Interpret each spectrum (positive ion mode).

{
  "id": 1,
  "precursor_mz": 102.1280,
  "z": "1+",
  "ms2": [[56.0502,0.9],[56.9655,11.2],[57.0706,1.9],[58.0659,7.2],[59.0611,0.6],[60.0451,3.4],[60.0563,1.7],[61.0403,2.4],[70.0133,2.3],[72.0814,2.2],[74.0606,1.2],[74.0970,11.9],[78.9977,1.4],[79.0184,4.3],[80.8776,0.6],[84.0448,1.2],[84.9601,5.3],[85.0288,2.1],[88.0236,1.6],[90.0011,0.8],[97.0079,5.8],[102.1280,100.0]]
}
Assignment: Ion formula C6H16N+; adduct and structure open. A better scan would help confirm this. Retention 1.2 min.

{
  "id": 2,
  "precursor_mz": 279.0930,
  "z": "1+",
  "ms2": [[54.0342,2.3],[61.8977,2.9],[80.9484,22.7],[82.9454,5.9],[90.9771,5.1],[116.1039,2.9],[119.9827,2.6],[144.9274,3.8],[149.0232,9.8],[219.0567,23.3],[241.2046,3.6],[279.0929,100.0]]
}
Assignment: Ion formula C18H16OP+; adduct and structure open. A better scan would help confirm this. Retention 1.3 min.

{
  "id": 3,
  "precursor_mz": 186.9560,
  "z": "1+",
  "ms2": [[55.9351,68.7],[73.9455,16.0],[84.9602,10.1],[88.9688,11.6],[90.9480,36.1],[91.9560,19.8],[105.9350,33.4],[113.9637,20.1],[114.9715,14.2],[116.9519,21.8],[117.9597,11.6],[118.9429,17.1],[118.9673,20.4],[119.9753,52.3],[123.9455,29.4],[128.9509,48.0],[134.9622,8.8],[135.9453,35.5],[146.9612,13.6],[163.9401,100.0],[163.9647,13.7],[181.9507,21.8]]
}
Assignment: Reads as inorganic or metal-containing ion. Retention 1.3 min.

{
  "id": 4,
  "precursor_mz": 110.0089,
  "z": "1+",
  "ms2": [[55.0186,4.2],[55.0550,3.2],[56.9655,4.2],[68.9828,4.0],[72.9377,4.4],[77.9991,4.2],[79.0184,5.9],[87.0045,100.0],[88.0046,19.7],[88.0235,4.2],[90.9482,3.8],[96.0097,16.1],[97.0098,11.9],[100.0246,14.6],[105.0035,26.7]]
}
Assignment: Reads as magnesium adduct ion (MgC3H4NO2+). Retention 1.3 min.

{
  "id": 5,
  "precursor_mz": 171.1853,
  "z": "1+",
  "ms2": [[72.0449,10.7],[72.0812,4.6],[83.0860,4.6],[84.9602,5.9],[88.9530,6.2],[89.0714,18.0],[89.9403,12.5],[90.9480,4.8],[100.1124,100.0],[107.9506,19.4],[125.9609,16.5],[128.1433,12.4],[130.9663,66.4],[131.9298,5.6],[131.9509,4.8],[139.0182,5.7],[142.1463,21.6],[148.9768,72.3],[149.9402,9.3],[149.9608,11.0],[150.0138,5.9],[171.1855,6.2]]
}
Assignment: Ion C10H23N2+, likely [M+H]+ of C10H22N2; structure open. Much of the strong signal is not assigned to this ion. Retention 1.3 min.

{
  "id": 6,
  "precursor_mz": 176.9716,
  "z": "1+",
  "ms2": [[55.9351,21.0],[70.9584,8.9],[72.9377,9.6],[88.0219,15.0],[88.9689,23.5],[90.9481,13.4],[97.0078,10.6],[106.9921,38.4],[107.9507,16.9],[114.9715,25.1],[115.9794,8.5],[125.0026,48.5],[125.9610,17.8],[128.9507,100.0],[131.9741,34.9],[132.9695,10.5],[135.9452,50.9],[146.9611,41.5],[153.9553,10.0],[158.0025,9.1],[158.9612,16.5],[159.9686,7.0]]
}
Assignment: Reads as inorganic or metal-containing ion. Retention 1.3 min.

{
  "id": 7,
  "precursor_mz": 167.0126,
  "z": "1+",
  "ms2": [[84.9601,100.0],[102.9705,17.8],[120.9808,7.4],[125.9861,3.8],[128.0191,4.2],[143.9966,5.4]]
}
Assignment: Reads as inorganic or metal-containing ion. Retention 1.3 min.

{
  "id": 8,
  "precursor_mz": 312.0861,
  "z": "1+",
  "ms2": [[98.9103,4.7],[126.9954,4.6],[151.9354,5.2],[153.8428,6.2],[158.1102,7.1],[158.8664,5.5],[200.9668,5.1],[210.0549,28.7,"C13H8NO2+"],[248.9008,7.1],[254.0445,45.4,"C14H8NO4+ (loss of C3H6O)"],[255.0484,6.0],[261.1981,5.3],[268.0961,5.8],[272.0554,6.0,"C14H10NO5+ (loss of C3H4)"],[312.0860,100.0,"C17H14NO5+ (precursor)"]]
}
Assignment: Best ion formula, uncertain: C17H14NO5+. A better scan would help confirm this. Retention 1.4 min.
Ranked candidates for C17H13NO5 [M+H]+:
  Cc1ccc2oc3nc4c(cc3c(=O)c2c1)C(=O)OC(C)(C)O4 (0.12)
  COc1c(OC)c2c3c(nccc3c1OC)-c1oc(=O)ccc1-2 (0.03)
  none of these (0.85)

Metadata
Instrument: Q Exactive
Run details: run type: pooled QC
Title: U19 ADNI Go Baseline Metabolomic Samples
Tags: plasma
